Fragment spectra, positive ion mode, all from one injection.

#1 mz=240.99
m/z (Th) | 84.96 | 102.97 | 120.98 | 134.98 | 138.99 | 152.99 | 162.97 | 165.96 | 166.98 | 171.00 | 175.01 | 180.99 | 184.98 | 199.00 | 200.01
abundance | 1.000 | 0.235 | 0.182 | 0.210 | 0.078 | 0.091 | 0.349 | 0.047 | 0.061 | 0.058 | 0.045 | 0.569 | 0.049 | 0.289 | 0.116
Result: Likely inorganic or metal-containing ion. Elutes at 179 s.

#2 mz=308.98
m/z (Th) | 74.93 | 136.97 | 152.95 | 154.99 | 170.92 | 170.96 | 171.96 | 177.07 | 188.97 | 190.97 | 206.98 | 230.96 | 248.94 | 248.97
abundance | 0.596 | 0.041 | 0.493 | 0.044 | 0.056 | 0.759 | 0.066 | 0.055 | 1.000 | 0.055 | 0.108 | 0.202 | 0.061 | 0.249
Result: Likely inorganic or metal-containing ion. Elutes at 181 s.

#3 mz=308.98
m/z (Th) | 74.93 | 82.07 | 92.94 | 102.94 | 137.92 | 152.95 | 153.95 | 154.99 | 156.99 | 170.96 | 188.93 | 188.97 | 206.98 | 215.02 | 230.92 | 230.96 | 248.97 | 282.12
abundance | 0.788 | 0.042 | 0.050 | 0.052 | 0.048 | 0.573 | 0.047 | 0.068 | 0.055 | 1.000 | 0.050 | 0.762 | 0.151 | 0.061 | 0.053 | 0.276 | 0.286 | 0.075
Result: Likely inorganic or metal-containing ion. Elutes at 183 s.

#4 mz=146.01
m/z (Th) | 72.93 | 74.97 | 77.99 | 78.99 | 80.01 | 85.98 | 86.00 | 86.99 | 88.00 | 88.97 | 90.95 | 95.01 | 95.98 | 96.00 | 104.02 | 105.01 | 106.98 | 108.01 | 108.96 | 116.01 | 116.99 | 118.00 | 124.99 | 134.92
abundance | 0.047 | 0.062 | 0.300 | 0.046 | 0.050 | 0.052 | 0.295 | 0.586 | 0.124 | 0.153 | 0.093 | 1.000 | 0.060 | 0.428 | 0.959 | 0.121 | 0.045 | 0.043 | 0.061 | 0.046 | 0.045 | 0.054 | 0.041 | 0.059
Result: Likely inorganic or metal-containing ion. A better scan would help confirm this. Elutes at 186 s.

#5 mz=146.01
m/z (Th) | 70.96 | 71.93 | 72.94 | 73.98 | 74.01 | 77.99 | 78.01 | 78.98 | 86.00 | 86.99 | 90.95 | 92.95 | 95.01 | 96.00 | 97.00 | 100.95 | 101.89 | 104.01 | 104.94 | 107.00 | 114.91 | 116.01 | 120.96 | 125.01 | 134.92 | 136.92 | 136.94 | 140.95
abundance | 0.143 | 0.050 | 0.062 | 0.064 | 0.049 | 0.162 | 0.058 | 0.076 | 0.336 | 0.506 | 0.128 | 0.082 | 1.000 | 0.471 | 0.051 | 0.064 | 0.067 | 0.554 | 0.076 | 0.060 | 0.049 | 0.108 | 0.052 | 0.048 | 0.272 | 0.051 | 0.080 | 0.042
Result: Likely inorganic or metal-containing ion. A better scan would help confirm this. Elutes at 188 s.

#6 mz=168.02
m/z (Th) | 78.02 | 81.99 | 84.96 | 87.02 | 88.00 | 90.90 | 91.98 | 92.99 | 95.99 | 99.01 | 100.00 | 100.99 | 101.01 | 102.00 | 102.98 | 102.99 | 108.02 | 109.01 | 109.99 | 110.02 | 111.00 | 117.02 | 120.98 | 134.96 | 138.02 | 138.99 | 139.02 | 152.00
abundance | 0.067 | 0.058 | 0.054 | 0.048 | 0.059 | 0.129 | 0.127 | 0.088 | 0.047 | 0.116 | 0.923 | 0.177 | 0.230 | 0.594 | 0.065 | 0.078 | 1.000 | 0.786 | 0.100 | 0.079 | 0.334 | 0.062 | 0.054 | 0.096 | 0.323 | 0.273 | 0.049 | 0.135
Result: Reads as magnesium adduct ion (MgC5H8N2OS+). Elutes at 190 s.

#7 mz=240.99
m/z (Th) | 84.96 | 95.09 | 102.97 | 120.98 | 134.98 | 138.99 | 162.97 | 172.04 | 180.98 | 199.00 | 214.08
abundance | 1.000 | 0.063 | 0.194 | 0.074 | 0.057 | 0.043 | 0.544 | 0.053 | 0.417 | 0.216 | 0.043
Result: Likely inorganic or metal-containing ion. Elutes at 195 s.

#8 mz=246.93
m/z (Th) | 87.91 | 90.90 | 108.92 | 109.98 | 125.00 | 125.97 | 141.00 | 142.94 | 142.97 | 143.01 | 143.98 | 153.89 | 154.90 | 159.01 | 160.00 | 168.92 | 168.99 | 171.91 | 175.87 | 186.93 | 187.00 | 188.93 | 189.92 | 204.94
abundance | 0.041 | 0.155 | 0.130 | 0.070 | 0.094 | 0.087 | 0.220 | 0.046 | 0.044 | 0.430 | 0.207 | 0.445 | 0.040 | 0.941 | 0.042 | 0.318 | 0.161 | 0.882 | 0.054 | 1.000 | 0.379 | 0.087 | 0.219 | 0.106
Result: Likely inorganic or metal-containing ion. A better scan would help confirm this. Elutes at 197 s.

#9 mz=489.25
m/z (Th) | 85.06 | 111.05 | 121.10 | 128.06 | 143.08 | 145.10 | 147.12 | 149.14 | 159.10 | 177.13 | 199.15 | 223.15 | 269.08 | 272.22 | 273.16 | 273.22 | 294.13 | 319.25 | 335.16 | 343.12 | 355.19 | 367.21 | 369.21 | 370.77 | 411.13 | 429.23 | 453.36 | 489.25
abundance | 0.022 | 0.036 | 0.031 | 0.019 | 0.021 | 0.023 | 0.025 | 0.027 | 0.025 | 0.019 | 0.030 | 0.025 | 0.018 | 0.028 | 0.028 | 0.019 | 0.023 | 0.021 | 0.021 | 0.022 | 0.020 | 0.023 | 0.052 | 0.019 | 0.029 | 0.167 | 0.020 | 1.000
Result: Ion formula probably C25H38NaO8+. Another ion of the same compound would help confirm this. Elutes at 206 s.

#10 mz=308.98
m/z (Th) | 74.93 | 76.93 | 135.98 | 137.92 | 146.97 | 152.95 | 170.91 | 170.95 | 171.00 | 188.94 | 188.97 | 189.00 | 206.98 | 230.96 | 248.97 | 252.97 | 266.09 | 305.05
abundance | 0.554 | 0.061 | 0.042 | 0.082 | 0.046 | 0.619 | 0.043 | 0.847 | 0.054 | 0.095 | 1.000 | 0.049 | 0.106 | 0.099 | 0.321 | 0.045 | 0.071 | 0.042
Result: Likely inorganic or metal-containing ion. Elutes at 217 s.

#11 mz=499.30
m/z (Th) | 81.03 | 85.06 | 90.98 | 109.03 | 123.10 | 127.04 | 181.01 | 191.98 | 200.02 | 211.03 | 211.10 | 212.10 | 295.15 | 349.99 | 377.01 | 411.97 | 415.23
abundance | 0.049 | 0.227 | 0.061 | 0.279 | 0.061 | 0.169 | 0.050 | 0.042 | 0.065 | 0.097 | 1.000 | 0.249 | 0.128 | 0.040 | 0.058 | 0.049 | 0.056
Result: Ion formula probably C26H43O9+. A better scan would help confirm this. Elutes at 266 s.
Ranked candidates for C26H44O10 [M+H-H2O]+: CC(C)CC(=O)OCC1OC(O)C(OC(=O)CC(C)C)C(OC(=O)CC(C)C)C1OC(=O)CC(C)C (0.09) | CC(C)CC(=O)OCC1OC(OC(=O)CC(C)C)C(OC(=O)CC(C)C)C(OC(=O)CC(C)C)C1O (0.08) | CC(C)(C)C(=O)OCC(O)C1OC(OC(=O)C(C)(C)C)C(OC(=O)C(C)(C)C)C1OC(=O)C(C)(C)C (0.08) | none of these (0.75)

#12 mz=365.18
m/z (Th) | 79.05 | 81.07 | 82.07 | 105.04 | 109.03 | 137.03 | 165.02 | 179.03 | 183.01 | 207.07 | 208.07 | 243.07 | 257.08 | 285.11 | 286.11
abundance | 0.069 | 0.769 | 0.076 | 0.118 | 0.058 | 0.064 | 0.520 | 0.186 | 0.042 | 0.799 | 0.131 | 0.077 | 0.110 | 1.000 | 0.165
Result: Tentatively Clusiacyclol A, CC12CCC3C1C(c1c(cc(O)c(C(=O)c4ccccc4)c1O)O2)C3(C)C (C23H24O4, [M+H]+). Class: Benzene and substituted derivatives. Elutes at 271 s.
Ranked candidates for C23H24O4 [M+H]+: Clusiacyclol A, CC12CCC3C1C(c1c(cc(O)c(C(=O)c4ccccc4)c1O)O2)C3(C)C (0.50) | Clusiacitran A, CC12CCC3C(C1)c1c(cc(O)c(C(=O)c4ccccc4)c1OC3(C)C)O2 (0.12) | CC12CCC3C(C1)c1c(cc(O)c(C(=O)c4ccccc4)c1O2)OC3(C)C (0.09) | C=C(C)C1CCC2(C)CC1c1c(O)cc(O)c(C(=O)c3ccccc3)c1O2 (0.04) | CC12CCC3C1C(c1c(O)cc(O)c(C(=O)c4ccccc4)c1O2)C3(C)C (0.04) | none of these (0.21)

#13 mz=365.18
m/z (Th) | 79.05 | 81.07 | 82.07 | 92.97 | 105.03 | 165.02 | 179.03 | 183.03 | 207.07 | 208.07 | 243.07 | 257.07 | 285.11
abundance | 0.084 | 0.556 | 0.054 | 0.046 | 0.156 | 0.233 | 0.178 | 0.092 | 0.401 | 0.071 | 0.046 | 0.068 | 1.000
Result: Tentatively Clusiacyclol A, CC12CCC3C1C(c1c(cc(O)c(C(=O)c4ccccc4)c1O)O2)C3(C)C (C23H24O4, [M+H]+). Class: Benzene and substituted derivatives. Elutes at 272 s.
Ranked candidates for C23H24O4 [M+H]+: Clusiacyclol A, CC12CCC3C1C(c1c(cc(O)c(C(=O)c4ccccc4)c1O)O2)C3(C)C (0.51) | Clusiacitran A, CC12CCC3C(C1)c1c(cc(O)c(C(=O)c4ccccc4)c1OC3(C)C)O2 (0.12) | CC12CCC3C(C1)c1c(cc(O)c(C(=O)c4ccccc4)c1O2)OC3(C)C (0.09) | C=C(C)C1CCC2(C)CC1c1c(O)cc(O)c(C(=O)c3ccccc3)c1O2 (0.04) | CC12CCC3C1C(c1c(O)cc(O)c(C(=O)c4ccccc4)c1O2)C3(C)C (0.04) | none of these (0.20)

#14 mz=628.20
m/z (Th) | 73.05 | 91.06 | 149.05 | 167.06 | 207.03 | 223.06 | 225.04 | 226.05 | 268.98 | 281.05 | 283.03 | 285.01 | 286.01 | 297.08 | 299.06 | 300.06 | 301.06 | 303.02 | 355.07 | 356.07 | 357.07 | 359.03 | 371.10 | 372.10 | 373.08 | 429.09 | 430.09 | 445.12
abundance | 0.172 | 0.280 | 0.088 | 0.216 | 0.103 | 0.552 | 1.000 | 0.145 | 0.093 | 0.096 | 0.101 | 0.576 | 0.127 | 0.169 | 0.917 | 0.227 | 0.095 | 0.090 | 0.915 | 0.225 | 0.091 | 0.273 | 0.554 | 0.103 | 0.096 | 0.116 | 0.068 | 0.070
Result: Likely siloxane background ion. Elutes at 303 s.

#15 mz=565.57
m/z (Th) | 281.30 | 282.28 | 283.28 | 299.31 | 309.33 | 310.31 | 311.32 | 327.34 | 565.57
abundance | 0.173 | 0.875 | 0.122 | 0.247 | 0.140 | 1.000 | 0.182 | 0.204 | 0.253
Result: Likely N-[2-(hexadecanoylamino)ethyl]octadecanamide, CCCCCCCCCCCCCCCCCC(=O)NCCNC(=O)CCCCCCCCCCCCCCC or a close isomer (C36H72N2O2, [M+H]+). Class: Fatty Acyls. Elutes at 340 s.
Ranked candidates for C36H72N2O2 [M+H]+: N-[2-(hexadecanoylamino)ethyl]octadecanamide, CCCCCCCCCCCCCCCCCC(=O)NCCNC(=O)CCCCCCCCCCCCCCC (0.73) | none of these (0.27)

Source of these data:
Acquired on: Maxis II HD Bruker q-TOF
Study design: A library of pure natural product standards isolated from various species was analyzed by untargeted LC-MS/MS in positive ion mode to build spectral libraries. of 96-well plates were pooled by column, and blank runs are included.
Run type: standard
Project: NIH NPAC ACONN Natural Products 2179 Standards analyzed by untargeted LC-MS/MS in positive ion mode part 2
